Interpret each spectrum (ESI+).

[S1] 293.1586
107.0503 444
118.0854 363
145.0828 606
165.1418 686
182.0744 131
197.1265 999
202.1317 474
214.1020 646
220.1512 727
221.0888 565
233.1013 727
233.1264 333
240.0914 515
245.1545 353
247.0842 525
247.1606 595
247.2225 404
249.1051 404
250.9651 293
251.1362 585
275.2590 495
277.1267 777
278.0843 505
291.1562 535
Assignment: Neutral losses: CH4S to 245.1545. Fragments with one fitting formula: 118.0854 C5H12NO2+. RT 1.6 min.

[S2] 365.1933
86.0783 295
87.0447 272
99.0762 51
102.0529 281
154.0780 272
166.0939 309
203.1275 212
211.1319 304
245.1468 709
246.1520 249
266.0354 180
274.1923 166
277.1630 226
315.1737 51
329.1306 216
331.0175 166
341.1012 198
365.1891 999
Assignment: Fragments with one fitting formula: 102.0529 C4H8NO2+, 87.0447 C4H7O2+. RT 1.9 min.

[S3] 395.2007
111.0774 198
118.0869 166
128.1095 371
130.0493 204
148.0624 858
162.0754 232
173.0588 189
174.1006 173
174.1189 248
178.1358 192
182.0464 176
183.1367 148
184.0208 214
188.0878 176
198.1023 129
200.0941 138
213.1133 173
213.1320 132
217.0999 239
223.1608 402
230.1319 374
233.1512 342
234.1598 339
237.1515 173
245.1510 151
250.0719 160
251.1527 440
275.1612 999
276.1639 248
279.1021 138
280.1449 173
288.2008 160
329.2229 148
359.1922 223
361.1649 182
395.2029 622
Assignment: Neutral losses: C6H10O5 to 233.1512. Fragments with one fitting formula: 118.0869 C5H12NO2+. RT 1.9 min.

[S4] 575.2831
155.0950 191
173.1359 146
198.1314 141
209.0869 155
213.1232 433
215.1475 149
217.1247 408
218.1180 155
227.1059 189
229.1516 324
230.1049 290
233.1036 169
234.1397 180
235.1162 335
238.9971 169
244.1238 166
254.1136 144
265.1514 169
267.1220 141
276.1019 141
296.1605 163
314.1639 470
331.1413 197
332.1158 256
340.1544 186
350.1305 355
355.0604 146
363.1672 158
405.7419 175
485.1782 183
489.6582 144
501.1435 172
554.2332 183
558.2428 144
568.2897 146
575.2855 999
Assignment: Best ion formula, uncertain: C27H39N6O8+. A better scan would help confirm this. RT 2.2 min.
Structure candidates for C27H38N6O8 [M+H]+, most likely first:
- 0.19 NC(=O)CCC(NC(=O)C1CCCN1C(=O)C1CCCN1C(=O)C(N)Cc1ccccc1)C(=O)NC(CO)C(=O)O
- 0.03 CC(NC(=O)CNC(=O)C1CCCN1C(=O)C1CCCN1C(=O)C(N)Cc1ccccc1)C(=O)NC(CO)C(=O)O (in silico)
- 0.78 not listed

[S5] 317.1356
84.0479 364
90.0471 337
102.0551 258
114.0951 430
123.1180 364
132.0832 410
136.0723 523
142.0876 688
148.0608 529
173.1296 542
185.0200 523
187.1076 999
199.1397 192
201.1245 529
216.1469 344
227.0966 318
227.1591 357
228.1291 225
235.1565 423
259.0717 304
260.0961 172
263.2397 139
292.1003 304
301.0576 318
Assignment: Fragments with one fitting formula: 142.0876 C7H12NO2+, 123.1180 C9H15+, 102.0551 C4H8NO2+. RT 2.2 min.

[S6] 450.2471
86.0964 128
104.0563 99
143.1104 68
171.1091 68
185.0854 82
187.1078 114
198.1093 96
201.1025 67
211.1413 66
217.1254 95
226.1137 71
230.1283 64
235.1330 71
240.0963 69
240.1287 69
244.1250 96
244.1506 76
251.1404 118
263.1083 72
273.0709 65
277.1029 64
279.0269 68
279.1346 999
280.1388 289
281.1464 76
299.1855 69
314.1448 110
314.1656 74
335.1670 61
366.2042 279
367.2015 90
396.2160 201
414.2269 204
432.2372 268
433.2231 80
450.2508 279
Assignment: Neutral losses: H2O to 432.2372, 2 H2O to 414.2269, 3 H2O to 396.2160. Fragments with one fitting formula: 86.0964 C5H12N+. RT 2.3 min.

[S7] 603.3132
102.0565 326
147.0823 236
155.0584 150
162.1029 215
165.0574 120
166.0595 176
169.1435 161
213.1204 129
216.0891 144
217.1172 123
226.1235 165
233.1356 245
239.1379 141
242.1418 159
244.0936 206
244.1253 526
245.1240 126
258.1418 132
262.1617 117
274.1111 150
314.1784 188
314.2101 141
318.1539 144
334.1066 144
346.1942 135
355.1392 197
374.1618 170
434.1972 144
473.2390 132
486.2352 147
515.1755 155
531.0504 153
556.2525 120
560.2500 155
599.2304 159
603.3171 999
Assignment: Best ion formula, uncertain: C29H43N6O8+. A better scan would help confirm this. RT 2.3 min.
Structure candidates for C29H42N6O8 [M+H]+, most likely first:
- 0.24 CC(C)C(N)C(=O)N1CCCC1C(=O)NC(Cc1ccc(O)cc1)C(=O)N1CCCC1C(=O)NC(CCC(N)=O)C(=O)O
- 0.76 not listed

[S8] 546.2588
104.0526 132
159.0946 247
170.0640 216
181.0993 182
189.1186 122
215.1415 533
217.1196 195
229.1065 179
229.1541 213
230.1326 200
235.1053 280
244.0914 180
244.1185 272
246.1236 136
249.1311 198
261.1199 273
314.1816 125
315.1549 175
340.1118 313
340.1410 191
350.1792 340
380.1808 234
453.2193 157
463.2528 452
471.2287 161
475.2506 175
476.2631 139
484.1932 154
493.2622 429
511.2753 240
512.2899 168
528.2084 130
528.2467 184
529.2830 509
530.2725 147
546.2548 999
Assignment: Neutral losses: H2O to 528.2467, C2H5NO2 to 471.2287. RT 2.4 min.

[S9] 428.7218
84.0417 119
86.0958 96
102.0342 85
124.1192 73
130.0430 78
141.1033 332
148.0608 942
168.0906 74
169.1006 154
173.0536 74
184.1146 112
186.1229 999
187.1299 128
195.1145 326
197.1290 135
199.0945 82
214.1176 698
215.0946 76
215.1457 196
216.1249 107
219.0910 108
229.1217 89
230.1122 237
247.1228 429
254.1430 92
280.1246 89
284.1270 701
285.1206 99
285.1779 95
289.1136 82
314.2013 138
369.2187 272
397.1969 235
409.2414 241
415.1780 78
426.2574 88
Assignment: Fragments with one fitting formula: 173.0536 C6H9N2O4+, 86.0958 C5H12N+. RT 2.6 min.

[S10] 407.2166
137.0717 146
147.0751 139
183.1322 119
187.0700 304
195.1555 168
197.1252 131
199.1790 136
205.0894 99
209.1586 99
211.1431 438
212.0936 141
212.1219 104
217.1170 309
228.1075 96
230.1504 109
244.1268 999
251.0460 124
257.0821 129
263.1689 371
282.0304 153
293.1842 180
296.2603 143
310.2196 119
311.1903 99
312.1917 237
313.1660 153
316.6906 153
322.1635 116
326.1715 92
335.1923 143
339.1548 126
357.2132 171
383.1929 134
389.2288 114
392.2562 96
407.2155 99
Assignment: Neutral losses: C5H8 to 339.1548. RT 2.6 min.

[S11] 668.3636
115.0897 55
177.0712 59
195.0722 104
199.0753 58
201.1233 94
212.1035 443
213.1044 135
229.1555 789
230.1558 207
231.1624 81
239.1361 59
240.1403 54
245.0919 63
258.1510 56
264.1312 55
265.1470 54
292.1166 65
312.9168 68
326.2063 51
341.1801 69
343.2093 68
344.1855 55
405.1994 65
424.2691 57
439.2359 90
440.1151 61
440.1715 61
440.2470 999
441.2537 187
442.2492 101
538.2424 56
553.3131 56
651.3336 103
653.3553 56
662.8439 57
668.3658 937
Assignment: Neutral losses: NH3 to 651.3336. Likely formula C30H49N7O10 ([M+H]+, ion C30H50N7O10+). A better scan would help confirm this. RT 2.9 min.

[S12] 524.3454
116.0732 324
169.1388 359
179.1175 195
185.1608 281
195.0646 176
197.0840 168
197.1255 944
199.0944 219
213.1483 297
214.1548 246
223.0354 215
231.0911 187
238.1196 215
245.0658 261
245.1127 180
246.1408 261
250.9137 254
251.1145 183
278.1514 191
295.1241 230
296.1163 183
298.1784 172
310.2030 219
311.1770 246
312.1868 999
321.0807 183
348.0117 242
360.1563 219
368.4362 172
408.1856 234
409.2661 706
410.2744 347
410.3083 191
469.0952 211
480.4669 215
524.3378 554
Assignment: [M+H]+ of C26H45N5O6; a weak lead is CC(C)CC(NC(=O)C(N)C(C)C)C(=O)N1CCCC1C(=O)NC(C(=O)N1CCCC1C(=O)O)C(C)C or something close to it. A better scan would help confirm this. RT 3.0 min.
Structure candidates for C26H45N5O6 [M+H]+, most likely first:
- 0.36 CC(C)CC(NC(=O)C(N)C(C)C)C(=O)N1CCCC1C(=O)NC(C(=O)N1CCCC1C(=O)O)C(C)C
- 0.04 CCC(C)C(NC(=O)C(N)C(C)C)C(=O)N1CCCC1C(=O)NC(C(=O)N1CCCC1C(=O)O)C(C)C (in silico)
- 0.60 not listed

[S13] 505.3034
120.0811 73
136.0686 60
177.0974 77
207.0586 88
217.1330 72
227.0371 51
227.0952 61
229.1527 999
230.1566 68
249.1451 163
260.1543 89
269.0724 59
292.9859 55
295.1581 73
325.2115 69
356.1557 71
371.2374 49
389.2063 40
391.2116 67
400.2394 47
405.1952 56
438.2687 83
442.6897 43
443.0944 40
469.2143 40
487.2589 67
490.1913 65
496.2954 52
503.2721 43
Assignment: Likely formula C26H40N4O6 ([M+H]+, ion C26H41N4O6+). A better scan would help confirm this. RT 3.0 min.
Structure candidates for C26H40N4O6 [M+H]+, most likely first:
- 0.27 CCC(C)C(NC(=O)C1CCCN1C(=O)C(NC(=O)C(N)Cc1ccc(O)cc1)C(C)CC)C(=O)O
- 0.73 not listed

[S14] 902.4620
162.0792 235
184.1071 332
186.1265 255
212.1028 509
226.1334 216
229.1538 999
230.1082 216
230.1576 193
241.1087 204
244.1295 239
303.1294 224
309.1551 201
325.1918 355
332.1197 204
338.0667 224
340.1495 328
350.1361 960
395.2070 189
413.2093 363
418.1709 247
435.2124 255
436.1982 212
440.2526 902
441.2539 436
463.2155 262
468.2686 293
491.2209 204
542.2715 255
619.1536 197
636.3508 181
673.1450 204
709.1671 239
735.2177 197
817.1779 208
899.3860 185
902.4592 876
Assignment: Likely formula C42H63N9O13 ([M+H]+, ion C42H64N9O13+). A better scan would help confirm this. RT 3.2 min.
Structure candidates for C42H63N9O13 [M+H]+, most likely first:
- 0.12 CCC(C)C(NC(=O)C1CCCN1C(=O)C(CC(N)=O)NC(=O)C1CCCN1C(=O)C(NC(=O)C(CC(=O)O)NC(=O)C(CO)NC(=O)C(N)Cc1ccccc1)C(C)CC)C(=O)O
- 0.88 not listed

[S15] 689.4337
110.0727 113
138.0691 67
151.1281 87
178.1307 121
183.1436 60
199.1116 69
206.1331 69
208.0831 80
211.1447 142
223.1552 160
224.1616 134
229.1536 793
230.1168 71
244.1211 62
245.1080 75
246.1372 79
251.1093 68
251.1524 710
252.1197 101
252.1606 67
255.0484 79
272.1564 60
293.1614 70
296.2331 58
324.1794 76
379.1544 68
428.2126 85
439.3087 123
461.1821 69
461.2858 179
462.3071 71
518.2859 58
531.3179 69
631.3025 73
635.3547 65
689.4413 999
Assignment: Likely formula C34H56N8O7 ([M+H]+, ion C34H57N8O7+). RT 3.2 min.
Structure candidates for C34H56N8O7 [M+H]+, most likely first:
- 0.38 CC(C)CC(N)C(=O)NC(Cc1cnc[nH]1)C(=O)NC(CC(C)C)C(=O)N1CCCC1C(=O)NC(CC(C)C)C(=O)N1CCCC1C(=O)O
- 0.24 CC(C)CC(NC(=O)C1CCCN1C(=O)C(CC(C)C)NC(=O)C1CCCN1C(=O)C(CC(C)C)NC(=O)C(N)Cc1cnc[nH]1)C(=O)O
- 0.38 not listed

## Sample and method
Instrument: maXis
Run type: blank
Title: Staphylococcus healthy skin isolates
